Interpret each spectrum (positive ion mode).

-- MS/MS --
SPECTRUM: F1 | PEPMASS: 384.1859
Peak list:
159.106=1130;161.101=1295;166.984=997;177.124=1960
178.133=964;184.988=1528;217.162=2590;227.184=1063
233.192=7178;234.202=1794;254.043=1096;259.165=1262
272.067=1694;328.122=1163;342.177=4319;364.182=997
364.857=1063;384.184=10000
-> Precursor loses HF to 364.182, C2H2O to 342.177, C4H8 to 328.122. Formula: undetermined. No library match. tR 2.6 min.

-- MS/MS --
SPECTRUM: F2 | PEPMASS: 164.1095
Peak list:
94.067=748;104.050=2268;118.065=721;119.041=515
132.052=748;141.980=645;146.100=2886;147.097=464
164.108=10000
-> Precursor loses H2O to 146.100. Fragments with one fitting formula: 94.067 C6H8N+. Formula: undetermined. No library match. tR 2.7 min.

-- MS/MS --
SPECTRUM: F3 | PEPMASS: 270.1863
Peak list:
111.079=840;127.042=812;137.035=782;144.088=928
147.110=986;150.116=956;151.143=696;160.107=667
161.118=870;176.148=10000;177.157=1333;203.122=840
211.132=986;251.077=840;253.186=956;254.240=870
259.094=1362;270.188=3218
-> Ion formula C18H24NO+; adduct and structure open. A better scan would help confirm this. Much of the strong signal is not assigned to this ion. tR 2.8 min.

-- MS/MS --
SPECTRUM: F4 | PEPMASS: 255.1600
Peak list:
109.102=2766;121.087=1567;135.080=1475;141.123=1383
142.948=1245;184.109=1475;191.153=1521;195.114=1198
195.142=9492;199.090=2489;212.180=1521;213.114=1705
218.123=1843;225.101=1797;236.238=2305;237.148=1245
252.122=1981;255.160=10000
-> Precursor loses C3H6 to 213.114, C6H10O4 to 109.102. Formula: undetermined. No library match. tR 2.9 min.

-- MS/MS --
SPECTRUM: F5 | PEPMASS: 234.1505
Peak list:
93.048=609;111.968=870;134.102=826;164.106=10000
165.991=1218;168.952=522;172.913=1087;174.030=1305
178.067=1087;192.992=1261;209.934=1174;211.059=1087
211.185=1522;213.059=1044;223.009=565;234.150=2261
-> Best ion formula, uncertain: C14H20NO2+. A better scan would help confirm this. tR 2.9 min.

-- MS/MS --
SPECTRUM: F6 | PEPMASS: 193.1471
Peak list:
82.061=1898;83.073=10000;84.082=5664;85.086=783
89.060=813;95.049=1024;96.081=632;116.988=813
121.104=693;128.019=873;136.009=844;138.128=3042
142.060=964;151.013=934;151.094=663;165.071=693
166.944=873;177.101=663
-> Fragments with one fitting formula: 84.082 C5H10N+. Possible markers: 84.082 (lysine or pipecolate immonium). Formula: undetermined. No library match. tR 3.1 min.

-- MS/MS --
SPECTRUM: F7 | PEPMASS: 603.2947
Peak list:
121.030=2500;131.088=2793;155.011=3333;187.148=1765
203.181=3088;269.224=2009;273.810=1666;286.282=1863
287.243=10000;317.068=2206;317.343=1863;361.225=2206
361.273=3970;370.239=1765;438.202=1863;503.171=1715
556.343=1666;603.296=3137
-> Formula: undetermined. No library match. tR 3.7 min.

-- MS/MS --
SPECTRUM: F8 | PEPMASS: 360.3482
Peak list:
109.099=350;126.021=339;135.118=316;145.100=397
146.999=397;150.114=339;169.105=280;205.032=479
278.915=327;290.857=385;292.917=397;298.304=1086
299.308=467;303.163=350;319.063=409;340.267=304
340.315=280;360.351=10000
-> Best ion formula, uncertain: C21H46NO3+. A better scan would help confirm this. tR 3.8 min.

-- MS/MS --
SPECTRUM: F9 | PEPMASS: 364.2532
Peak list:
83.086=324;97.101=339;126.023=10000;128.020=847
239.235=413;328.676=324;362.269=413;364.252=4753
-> [M+H]+ of C18H37NO4S; a weak lead is Tau-C16:0, CCCCCCCCCCCCCCCC(=O)NCCS(=O)(=O)O or something close to it. A better scan would help confirm this. tR 4.4 min.
Possible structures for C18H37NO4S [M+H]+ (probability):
- Tau-C16:0, CCCCCCCCCCCCCCCC(=O)NCCS(=O)(=O)O 0.35
- something else 0.65
Peaks:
- 126.023 C2H8NO3S+
- 364.252 C18H38NO4S+ (precursor)

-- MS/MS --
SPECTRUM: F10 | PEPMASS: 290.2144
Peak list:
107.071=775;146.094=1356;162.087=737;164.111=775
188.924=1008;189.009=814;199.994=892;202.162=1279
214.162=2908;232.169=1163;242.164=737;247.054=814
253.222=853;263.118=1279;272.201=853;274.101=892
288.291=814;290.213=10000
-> Best ion formula, uncertain: C18H28NO2+. tR 4.4 min.

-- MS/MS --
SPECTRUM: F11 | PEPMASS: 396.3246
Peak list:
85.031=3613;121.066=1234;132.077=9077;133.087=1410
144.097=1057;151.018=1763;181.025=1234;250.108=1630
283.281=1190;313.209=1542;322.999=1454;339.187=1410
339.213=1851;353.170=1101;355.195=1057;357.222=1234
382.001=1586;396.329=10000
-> Fragments with one fitting formula: 85.031 C4H5O2+. Formula: undetermined. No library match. tR 4.6 min.

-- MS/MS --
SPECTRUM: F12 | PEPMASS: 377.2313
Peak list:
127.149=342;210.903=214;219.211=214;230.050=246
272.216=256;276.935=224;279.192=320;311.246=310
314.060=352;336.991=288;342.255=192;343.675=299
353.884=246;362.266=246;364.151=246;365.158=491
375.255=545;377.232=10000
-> Best ion formula, uncertain: C20H34NaO5+. This ion alone may not settle the call. tR 4.8 min.

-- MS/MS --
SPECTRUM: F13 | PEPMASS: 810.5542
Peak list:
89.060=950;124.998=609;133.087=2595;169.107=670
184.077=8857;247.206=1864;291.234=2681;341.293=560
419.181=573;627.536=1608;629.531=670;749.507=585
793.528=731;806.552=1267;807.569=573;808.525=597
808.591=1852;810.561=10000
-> Fragments with one fitting formula: 89.060 C4H9O2+. Formula: undetermined. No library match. tR 4.9 min.

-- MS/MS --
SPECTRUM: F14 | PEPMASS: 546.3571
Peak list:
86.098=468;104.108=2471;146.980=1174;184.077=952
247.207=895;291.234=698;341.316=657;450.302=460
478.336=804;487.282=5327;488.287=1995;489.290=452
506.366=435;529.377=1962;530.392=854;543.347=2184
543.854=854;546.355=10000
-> Tentatively the lipid LPC 18:0 (C26H54NO7P, [M+Na]+). tR 5.1 min.
Peaks:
- 86.098 C5H12N+
- 104.108 C5H14NO+
- 184.077 C12H10NO+
- 487.282 C23H45NaO7P+ (C3H9N lost)
- 546.355 C26H54NNaO7P+ (precursor)

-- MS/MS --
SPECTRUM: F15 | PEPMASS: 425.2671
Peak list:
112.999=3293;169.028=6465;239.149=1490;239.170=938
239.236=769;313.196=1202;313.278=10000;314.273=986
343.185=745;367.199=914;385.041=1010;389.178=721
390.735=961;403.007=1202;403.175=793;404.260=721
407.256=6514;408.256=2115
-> [M+H]+ of C20H41O7P; probably CCCCCCCCCCCCCCCC(=O)OCC(O)COP(=O)(O)OC or a near isomer. tR 5.2 min.
Possible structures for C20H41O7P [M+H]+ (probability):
- CCCCCCCCCCCCCCCC(=O)OCC(O)COP(=O)(O)OC 0.70
- something else 0.30
Peaks:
- 112.999 CH6O4P+
- 239.236 C16H31O+
- 313.196 C17H30O3P+
- 313.278 C19H37O3+
- 407.256 C20H40O6P+ (H2O lost)

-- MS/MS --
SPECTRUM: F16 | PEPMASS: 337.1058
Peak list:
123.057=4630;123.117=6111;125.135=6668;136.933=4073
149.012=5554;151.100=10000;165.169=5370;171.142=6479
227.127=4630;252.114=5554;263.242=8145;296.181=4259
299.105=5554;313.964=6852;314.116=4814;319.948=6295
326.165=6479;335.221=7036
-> Fragments with one fitting formula: 125.135 C9H17+. Formula: undetermined. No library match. tR 5.2 min.

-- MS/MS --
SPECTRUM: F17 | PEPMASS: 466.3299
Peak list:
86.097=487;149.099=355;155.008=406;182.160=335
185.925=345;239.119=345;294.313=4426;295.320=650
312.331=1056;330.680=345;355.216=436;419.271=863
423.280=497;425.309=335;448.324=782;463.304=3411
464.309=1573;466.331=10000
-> Best ion formula, uncertain: C23H49NO6P+. tR 5.2 min.

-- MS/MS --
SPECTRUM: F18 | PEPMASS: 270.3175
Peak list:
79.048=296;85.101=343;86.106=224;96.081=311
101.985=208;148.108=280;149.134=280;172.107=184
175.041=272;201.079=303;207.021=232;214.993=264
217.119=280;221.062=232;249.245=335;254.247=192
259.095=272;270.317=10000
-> Best ion formula, uncertain: C18H40N+. tR 5.5 min.

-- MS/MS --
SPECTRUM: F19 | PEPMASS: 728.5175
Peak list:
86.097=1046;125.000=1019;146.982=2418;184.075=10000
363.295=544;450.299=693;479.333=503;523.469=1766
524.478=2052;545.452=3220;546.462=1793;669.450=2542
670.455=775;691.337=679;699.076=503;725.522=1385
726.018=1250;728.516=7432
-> Precursor loses C3H9N to 669.450. Fragments with one fitting formula: 86.097 C5H12N+. Formula: undetermined. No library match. tR 5.5 min.

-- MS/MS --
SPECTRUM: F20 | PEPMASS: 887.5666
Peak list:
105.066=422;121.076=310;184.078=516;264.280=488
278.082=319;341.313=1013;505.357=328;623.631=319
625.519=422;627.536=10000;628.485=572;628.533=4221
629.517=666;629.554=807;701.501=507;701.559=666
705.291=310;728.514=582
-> Probably PI 38:4, C47H83O13P, as [M+H]+. tR 5.5 min.

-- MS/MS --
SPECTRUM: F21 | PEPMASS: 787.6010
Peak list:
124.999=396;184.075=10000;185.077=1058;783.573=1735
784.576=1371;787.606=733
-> Best ion formula, uncertain: C44H85NO8P+. What was isolated is the M+1 isotope of that ion. tR 5.5 min.

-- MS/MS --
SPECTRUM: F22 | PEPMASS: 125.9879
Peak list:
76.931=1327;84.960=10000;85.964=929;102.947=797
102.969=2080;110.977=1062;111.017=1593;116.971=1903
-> Likely inorganic or metal-containing ion. tR 5.6 min.

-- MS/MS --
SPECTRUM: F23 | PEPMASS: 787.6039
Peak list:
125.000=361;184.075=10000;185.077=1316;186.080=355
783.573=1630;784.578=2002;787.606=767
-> Best ion formula, uncertain: C44H85NO8P+. What was isolated is the M+1 isotope of that ion. tR 6.0 min.

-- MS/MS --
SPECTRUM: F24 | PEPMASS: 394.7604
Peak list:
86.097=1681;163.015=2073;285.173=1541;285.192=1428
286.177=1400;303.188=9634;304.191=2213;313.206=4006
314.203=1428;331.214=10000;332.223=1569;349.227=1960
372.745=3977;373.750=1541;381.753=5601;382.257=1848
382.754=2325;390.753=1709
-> Fragments with one fitting formula: 86.097 C5H12N+. Possible markers: 86.097 (leucine or isoleucine immonium). Formula: undetermined. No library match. tR 6.4 min.

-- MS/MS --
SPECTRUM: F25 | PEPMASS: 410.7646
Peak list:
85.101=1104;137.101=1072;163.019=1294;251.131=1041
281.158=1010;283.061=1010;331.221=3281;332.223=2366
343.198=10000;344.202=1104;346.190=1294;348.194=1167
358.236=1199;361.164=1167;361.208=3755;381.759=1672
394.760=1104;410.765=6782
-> Fragments with one fitting formula: 85.101 C6H13+. Formula: undetermined. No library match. tR 6.5 min.

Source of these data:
Source: Mus musculus
MS platform: Bruker impact HD (Q-TOF)
Preparation in this study: Untargeted LC-MS/MS on a Bruker impact HD Q-TOF of extracts from maternal and fetal tissues, serum, urine, feces and cecal content.
Time: embryonic day 17.5
Material: fetal brain
Dataset: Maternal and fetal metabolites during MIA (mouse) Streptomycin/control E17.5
